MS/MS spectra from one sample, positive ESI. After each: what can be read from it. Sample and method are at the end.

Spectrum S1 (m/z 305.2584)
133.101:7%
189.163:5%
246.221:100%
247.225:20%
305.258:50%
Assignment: C19H33N2O+; most likely C19H32N2O as [M+H]+. No structure assigned. Observed at 242 s.
Fragment ions: 189.163: C14H21+; 246.221: C17H28N+ loss of C2H5NO; 305.258: C19H33N2O+ precursor

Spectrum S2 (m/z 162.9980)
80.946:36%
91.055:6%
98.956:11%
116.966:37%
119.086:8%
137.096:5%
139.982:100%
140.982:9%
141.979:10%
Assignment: Reads as inorganic or metal-containing ion. Observed at 242 s.

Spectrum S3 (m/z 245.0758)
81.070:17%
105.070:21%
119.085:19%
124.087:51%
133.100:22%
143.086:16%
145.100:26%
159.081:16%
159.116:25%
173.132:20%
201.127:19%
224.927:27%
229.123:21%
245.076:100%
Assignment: Fragments with one fitting formula: 143.086 C11H11+, 124.087 C6H10N3+, 119.085 C9H11+, 105.070 C8H9+. No formula scored well. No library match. Observed at 242 s.

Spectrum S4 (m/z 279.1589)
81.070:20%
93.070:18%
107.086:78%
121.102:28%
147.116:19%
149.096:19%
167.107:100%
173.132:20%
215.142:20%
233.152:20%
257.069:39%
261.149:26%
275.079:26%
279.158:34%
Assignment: C16H23O4+; most likely C16H22O4 as [M+H]+. No structure assigned. Observed at 243 s.
Fragment ions: 81.070: C6H9+; 93.070: C7H9+; 107.086: C8H11+; 149.096: C10H13O+; 167.107: C10H15O2+; 215.142: C15H19O+ loss of CH2O2 + H2O; 261.149: C16H21O3+ loss of H2O; 279.158: C16H23O4+ precursor

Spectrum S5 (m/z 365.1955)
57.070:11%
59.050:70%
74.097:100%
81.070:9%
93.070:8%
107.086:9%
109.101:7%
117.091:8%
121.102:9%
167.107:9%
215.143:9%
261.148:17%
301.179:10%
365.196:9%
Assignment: C20H29O6+; most likely C20H28O6 as [M+H]+. No structure assigned. Some main peaks are unassigned, so the spectrum may be mixed. Observed at 244 s.

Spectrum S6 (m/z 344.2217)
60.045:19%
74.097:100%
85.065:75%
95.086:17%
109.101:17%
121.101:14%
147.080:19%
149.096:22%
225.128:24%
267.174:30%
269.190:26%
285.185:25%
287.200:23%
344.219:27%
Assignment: Ion formula probably C21H30NO3+. Observed at 245 s.
Fragment ions: 60.045: C2H6NO+; 74.097: C4H12N+; 85.065: C5H9O+; 95.086: C7H11+; 109.101: C8H13+; 147.080: C10H11O+; 149.096: C10H13O+; 225.128: C16H17O+; 267.174: C19H23O+ loss of C2H7NO2; 269.190: C19H25O+ loss of C2H5NO2; 285.185: C19H25O2+ loss of C2H5NO; 287.200: C19H27O2+ loss of C2H3NO; 344.219: C21H30NO3+ precursor

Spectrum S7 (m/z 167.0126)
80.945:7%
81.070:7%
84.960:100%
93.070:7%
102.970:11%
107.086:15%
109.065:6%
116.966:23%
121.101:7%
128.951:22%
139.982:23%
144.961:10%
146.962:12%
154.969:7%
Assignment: Reads as inorganic or metal-containing ion. A better scan would help confirm this. Observed at 248 s.

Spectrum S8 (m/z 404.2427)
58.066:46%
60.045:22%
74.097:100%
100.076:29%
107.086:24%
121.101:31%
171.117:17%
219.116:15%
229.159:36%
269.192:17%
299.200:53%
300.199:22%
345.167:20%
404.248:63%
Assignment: Fragments with one fitting formula: 171.117 C13H15+, 107.086 C8H11+, 100.076 C5H10NO+. No formula scored well. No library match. Observed at 248 s.

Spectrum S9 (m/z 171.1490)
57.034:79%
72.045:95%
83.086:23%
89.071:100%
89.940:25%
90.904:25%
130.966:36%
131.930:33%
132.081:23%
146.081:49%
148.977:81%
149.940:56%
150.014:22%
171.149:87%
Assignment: C9H19N2O+; most likely C9H18N2O as [M+H]+. No structure assigned. Some main peaks are unassigned, so the spectrum may be mixed. Observed at 249 s.

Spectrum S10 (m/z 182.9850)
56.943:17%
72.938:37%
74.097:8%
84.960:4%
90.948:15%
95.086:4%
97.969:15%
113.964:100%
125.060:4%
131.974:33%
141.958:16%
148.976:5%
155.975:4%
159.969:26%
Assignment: Reads as inorganic or metal-containing ion. Observed at 251 s.

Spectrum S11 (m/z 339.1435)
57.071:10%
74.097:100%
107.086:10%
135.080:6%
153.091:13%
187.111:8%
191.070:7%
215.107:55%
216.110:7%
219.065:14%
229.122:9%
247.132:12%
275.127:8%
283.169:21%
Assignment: C17H23O7+; most likely C17H22O7 as [M+H]+. No structure assigned. Some main peaks are unassigned, so the spectrum may be mixed. Observed at 251 s.

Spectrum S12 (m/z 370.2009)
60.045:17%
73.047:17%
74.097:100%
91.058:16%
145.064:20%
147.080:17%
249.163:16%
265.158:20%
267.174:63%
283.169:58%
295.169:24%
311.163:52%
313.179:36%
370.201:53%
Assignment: Ion formula probably C22H28NO4+. This ion alone may not settle the call. Observed at 252 s.
Fragment ions: 60.045: C2H6NO+; 74.097: C4H12N+; 145.064: C10H9O+; 147.080: C10H11O+; 249.163: C19H21+; 265.158: C19H21O+; 267.174: C19H23O+; 283.169: C19H23O2+ loss of C3H5NO2; 295.169: C20H23O2+ loss of C2H5NO2; 370.201: C22H28NO4+ precursor

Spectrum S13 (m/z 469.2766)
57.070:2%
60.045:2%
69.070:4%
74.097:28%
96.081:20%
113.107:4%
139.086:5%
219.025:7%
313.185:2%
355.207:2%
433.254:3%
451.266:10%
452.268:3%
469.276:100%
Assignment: [M+H]+ of C21H36N6O6, probably O=C(O)CCCCCNc1nc(NCCCCCC(=O)O)nc(NCCCCCC(=O)O)n1. Observed at 254 s.
Fragment ions: 57.070: C4H9+; 60.045: C2H6NO+; 69.070: C5H9+; 74.097: C4H12N+; 96.081: C6H10N+; 113.107: C6H13N2+; 139.086: C7H11N2O+; 451.266: C21H35N6O5+ loss of H2O; 469.276: C21H37N6O6+ precursor
Ranked candidates for C21H36N6O6 [M+H]+: O=C(O)CCCCCNc1nc(NCCCCCC(=O)O)nc(NCCCCCC(=O)O)n1 0.72; something else 0.28

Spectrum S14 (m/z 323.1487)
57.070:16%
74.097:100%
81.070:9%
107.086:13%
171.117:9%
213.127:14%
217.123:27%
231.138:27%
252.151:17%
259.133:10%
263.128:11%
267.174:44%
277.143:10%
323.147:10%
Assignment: Ion formula probably C17H23O6+. Some main peaks are unassigned, so the spectrum may be mixed. Observed at 258 s.

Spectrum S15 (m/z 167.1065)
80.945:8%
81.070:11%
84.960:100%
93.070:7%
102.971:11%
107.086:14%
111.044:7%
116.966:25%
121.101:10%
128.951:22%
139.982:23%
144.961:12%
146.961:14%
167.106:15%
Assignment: C10H15O2+; most likely C10H14O2 as [M+H]+. No structure assigned. Some main peaks are unassigned, so the spectrum may be mixed. Observed at 258 s.

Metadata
Source given for the study: environmental samples
MS platform: Q Exactive HF
Preparation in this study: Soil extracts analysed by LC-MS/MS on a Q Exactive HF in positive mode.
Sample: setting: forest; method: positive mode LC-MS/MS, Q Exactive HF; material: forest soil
Study: Tuebingen Forest Soil Meta-Metabolome
